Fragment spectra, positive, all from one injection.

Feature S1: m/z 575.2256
strong (>30%): 261.1077 [C13H18NaO4+] 337.1049 365.1328 [C20H22NaO5+]
medium (5-30%): 163.1311 233.0339 233.0600 258.1127 259.1331 262.1254 264.1309 281.1425 315.1867 338.0952 366.1382 537.2933
weak (<5%): 233.0828 262.0744 366.0118
What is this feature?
C31H36NaO9+; most likely C31H36O9 as [M+Na]+. No structure assigned. A better scan would help confirm this. Estimated probability 0.73. Retention time: 2.0 min.

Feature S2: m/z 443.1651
strong (>30%): 233.0545 233.0763 [C11H14NaO4+]
medium (5-30%): 233.1238 234.0861 315.1010 341.2387 384.9935 404.9828
weak (<5%): 121.1632
Identity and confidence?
The ion is C22H28NaO8+. A better scan would help confirm this. Estimated probability 0.95. Retention time: 2.1 min.

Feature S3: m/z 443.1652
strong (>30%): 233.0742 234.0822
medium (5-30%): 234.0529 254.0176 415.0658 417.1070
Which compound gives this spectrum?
The ion is C22H28NaO8+. A better scan would help confirm this. Much of the strong signal is not assigned to this ion. Retention time: 2.1 min.

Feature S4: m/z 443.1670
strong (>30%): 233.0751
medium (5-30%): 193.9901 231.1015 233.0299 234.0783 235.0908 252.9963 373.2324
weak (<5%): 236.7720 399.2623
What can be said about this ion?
The ion is C22H28NaO8+. A better scan would help confirm this. Much of the strong signal is not assigned to this ion. Retention time: 2.1 min.

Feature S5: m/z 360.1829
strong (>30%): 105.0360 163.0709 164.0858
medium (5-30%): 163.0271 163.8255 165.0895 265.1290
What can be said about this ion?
The ion is C20H26NO5+. A better scan would help confirm this. Much of the strong signal is not assigned to this ion. Retention time: 2.2 min.

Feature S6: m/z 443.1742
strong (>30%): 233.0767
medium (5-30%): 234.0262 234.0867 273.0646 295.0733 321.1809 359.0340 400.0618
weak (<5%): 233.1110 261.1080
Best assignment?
Tentative formulas, best first: C22H27N4O4S+, score 0.20. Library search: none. Retention time: 2.2 min.

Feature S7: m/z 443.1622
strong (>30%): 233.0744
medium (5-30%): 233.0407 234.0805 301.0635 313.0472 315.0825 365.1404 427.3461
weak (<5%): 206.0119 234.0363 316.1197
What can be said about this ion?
Best ion formula, uncertain: C22H28NaO8+. A better scan would help confirm this. Much of the strong signal is not assigned to this ion. Retention time: 2.3 min.

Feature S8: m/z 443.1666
strong (>30%): 233.0824 [C13H13O4+]
medium (5-30%): 195.0589 233.0486 233.1428 234.0812 286.0361 385.1273 400.0889
Annotation?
The ion is C22H28NaO8+. A better scan would help confirm this. Estimated probability 0.95. Retention time: 2.3 min.

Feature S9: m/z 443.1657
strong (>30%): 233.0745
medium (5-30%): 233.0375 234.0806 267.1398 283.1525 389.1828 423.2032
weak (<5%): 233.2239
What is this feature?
The ion is C22H28NaO8+. A better scan would help confirm this. Much of the strong signal is not assigned to this ion. Retention time: 2.3 min.

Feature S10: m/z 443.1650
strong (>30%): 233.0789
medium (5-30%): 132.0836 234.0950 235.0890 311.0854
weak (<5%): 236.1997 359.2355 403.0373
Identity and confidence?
Best ion formula, uncertain: C22H28NaO8+. A better scan would help confirm this. Estimated probability 0.87. Retention time: 2.4 min.

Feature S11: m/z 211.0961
strong (>30%): 149.0613 [C9H9O2+ (loss of C2H6O2)]
medium (5-30%): 105.0279 150.0634 175.0726 211.0978 [C11H15O4+ (precursor)]
What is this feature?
[M+H]+ of C11H14O4, probably 2-(2-Hydroxyethoxy)ethyl benzoate, O=C(OCCOCCO)c1ccccc1. Likely class: Benzene and substituted derivatives. A better scan would help confirm this. Estimated probability 0.76. Retention time: 2.5 min.
Possible structures for C11H14O4 [M+H]+ (probability): 2-(2-Hydroxyethoxy)ethyl benzoate, O=C(OCCOCCO)c1ccccc1, p=0.76; something else, p=0.24

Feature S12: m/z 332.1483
strong (>30%): 149.0614 [C9H9O2+ (loss of C9H13NO3)]
medium (5-30%): 149.0181 149.0365 150.0683 189.1122 [C9H17O4+ (loss of C9H5NO)] 192.0595 315.1282 332.1492 [C18H22NO5+ (precursor)]
weak (<5%): 105.0274 145.0203 245.0573 257.2308 285.0461 315.0270 315.1018
What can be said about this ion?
The ion is C18H22NO5+. A better scan would help confirm this. Estimated probability 0.96. Retention time: 2.5 min.
Possible structures for C18H18O5 [M+NH4]+ (probability): Diethylene glycol dibenzoate, O=C(OCCOCCOC(=O)c1ccccc1)c1ccccc1, p=0.30; something else, p=0.70

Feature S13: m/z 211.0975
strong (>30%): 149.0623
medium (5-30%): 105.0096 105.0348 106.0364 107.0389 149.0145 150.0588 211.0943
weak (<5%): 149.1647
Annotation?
The ion is C11H15O4+. A better scan would help confirm this. Much of the strong signal is not assigned to this ion. Retention time: 2.5 min.

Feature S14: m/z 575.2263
strong (>30%): 337.1035 365.1352
medium (5-30%): 233.0873 261.1073 [C13H18NaO4+] 262.1129 337.0544 338.1025 366.1412 367.1262 457.1663 531.3262
weak (<5%): 233.0293 261.0497 [C15H10NaO3+] 310.9780 336.9793 339.1062 347.0404 389.0388
Annotation?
C31H36NaO9+; most likely C31H36O9 as [M+Na]+. No structure assigned. Estimated probability 0.76. Retention time: 2.6 min.

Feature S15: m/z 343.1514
strong (>30%): 163.0740 [C10H11O2+ (loss of C10H12O3)]
medium (5-30%): 105.0348 [C7H5O+] 163.0274 164.0760 213.1223
weak (<5%): 113.0276 265.2176 295.2089 326.2077 332.2075 337.2103 339.2061 341.0703
Which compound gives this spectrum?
[M+H]+ of C20H22O5; a weak lead is Di(propylene glycol) dibenzoate, CC(COCC(C)OC(=O)c1ccccc1)OC(=O)c1ccccc1 or something close to it. A better scan would help confirm this. Estimated probability 0.68. Retention time: 2.6 min.
Possible structures for C20H22O5 [M+H]+ (probability): Di(propylene glycol) dibenzoate, CC(COCC(C)OC(=O)c1ccccc1)OC(=O)c1ccccc1, p=0.40; 2-(2-benzoyloxypropoxy)propyl benzoate, CC(COC(=O)c1ccccc1)OCC(C)OC(=O)c1ccccc1, p=0.08; 3-(3-benzoyloxypropoxy)propyl benzoate, O=C(OCCCOCCCOC(=O)c1ccccc1)c1ccccc1, p=0.06; something else, p=0.46

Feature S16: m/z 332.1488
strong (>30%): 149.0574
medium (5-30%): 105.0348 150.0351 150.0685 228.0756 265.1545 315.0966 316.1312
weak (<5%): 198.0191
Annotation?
Best ion formula, uncertain: C18H22NO5+. A better scan would help confirm this. Much of the strong signal is not assigned to this ion. Retention time: 2.6 min.

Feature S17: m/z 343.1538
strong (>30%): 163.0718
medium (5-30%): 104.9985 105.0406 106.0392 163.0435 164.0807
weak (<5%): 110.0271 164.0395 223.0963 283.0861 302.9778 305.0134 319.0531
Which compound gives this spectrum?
Best ion formula, uncertain: C20H23O5+. A better scan would help confirm this. Much of the strong signal is not assigned to this ion. Retention time: 2.6 min.

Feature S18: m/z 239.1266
strong (>30%): 95.0858 [C7H11+ (loss of C6H8O4)] 163.0749 [C10H11O2+ (loss of C3H8O2)]
medium (5-30%): 85.0984 100.1050 105.0347 [C7H5O+ (loss of C6H14O3)] 109.1083 155.1845 163.1180 163.1888 164.0823 182.9480 221.1895 239.1278 [C13H19O4+ (precursor)]
Annotation?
C13H19O4+; most likely C13H18O4 as [M+H]+. No structure assigned. Likely class: Benzene and substituted derivatives. A better scan would help confirm this. Estimated probability 0.93. Retention time: 2.6 min.
Possible structures for C13H18O4 [M+H]+ (probability): 1-(2-hydroxypropoxy)propan-2-yl benzoate, CC(O)COCC(C)OC(=O)c1ccccc1, p=0.30; 3-(3-hydroxypropoxy)propyl benzoate, O=C(OCCCOCCCO)c1ccccc1, p=0.11; 2-(2-hydroxypropoxy)propyl benzoate, CC(O)COC(C)COC(=O)c1ccccc1, p=0.05; 1-(1-hydroxypropan-2-yloxy)propan-2-yl benzoate, CC(CO)OCC(C)OC(=O)c1ccccc1, p=0.05; 2-(1-hydroxypropan-2-yloxy)propyl benzoate, CC(CO)OC(C)COC(=O)c1ccccc1, p=0.03; something else, p=0.46

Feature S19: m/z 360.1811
strong (>30%): 163.0761 [C10H11O2+ (loss of C10H15NO3)]
medium (5-30%): 91.0524 105.0073 163.0255 164.0328 [C8H6NO3+ (loss of C12H20O2)] 164.0794 235.0970 [C13H15O4+ (loss of C7H11NO)] 246.9835 321.2097 335.1964 343.0413 343.1451
weak (<5%): 162.8876 182.8208 268.0172 333.2216
Annotation?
[M+NH4]+ of C20H22O5; a weak lead is Di(propylene glycol) dibenzoate, CC(COCC(C)OC(=O)c1ccccc1)OC(=O)c1ccccc1 or something close to it. A better scan would help confirm this. Estimated probability 0.60. Retention time: 2.8 min.
Possible structures for C20H22O5 [M+NH4]+ (probability): Di(propylene glycol) dibenzoate, CC(COCC(C)OC(=O)c1ccccc1)OC(=O)c1ccccc1, p=0.26; 2-(2-benzoyloxypropoxy)propyl benzoate, CC(COC(=O)c1ccccc1)OCC(C)OC(=O)c1ccccc1, p=0.09; 2-(1-benzoyloxypropan-2-yloxy)propyl benzoate, CC(COC(=O)c1ccccc1)OC(C)COC(=O)c1ccccc1, p=0.08; 3-(3-benzoyloxypropoxy)propyl benzoate, O=C(OCCCOCCCOC(=O)c1ccccc1)c1ccccc1, p=0.06; something else, p=0.51

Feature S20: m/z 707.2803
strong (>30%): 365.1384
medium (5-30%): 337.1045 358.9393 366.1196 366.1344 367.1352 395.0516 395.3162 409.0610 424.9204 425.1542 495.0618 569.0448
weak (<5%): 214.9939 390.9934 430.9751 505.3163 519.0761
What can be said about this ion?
Tentatively Di(propylene glycol) dibenzoate, CC(COCC(C)OC(=O)c1ccccc1)OC(=O)c1ccccc1 (C20H22O5, [2M+Na]+). Likely class: Benzene and substituted derivatives. This ion alone may not settle the call. Estimated probability 0.56. Retention time: 2.8 min.

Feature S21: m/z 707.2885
strong (>30%): 365.1378 366.1388
medium (5-30%): 285.0680 337.1032 338.0960 338.1201 352.0818 367.1422 367.2145 [C20H31O6+] 408.0647 409.0258 409.0638 426.1592 453.2807 505.2852 513.3000 580.9663
weak (<5%): 477.2522
What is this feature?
Best ion formula, uncertain: C40H44NaO10+. This ion alone may not settle the call. Estimated probability 0.52. Retention time: 2.9 min.

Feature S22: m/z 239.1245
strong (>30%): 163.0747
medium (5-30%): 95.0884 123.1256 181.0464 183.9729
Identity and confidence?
Best ion formula, uncertain: C11H20NaO4+. Retention time: 2.9 min.

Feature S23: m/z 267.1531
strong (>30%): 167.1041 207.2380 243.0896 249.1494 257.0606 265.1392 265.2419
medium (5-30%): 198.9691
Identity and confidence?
Best ion formula, uncertain: C13H24NaO4+. A better scan would help confirm this. Retention time: 3.0 min.

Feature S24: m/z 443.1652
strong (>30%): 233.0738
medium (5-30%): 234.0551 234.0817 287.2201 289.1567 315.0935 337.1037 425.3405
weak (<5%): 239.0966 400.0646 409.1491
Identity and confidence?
The ion is C22H28NaO8+. A better scan would help confirm this. Much of the strong signal is not assigned to this ion. Retention time: 3.0 min.

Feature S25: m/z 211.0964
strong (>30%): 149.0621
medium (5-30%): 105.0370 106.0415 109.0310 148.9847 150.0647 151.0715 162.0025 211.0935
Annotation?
The ion is C11H15O4+. A better scan would help confirm this. Much of the strong signal is not assigned to this ion. Retention time: 3.1 min.

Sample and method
Instrument: maXis
Run type: blank
Method: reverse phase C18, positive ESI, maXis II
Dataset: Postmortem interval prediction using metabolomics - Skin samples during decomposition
